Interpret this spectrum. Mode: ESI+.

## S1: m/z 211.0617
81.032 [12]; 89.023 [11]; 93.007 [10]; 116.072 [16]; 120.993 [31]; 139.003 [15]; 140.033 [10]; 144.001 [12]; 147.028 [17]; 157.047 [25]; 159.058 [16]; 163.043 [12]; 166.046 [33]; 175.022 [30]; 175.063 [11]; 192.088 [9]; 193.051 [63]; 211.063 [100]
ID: Precursor loses H2O to 193.051. Low-mass fragments fit 89.023 C3H5O3+. No formula scored well. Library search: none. tR 25 s.

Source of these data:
Organism: Citrus sinensis
Mass spectrometer: maXis 4G
Preparation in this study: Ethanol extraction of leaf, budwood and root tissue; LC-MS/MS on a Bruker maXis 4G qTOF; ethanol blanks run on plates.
Sample metadata: material: Roots; disease rating: 2; extract: ethanol; genotype: rootstock Sour Orange; strain: Parson Brown scion; health: Survivor; setting: orchard grove
Title: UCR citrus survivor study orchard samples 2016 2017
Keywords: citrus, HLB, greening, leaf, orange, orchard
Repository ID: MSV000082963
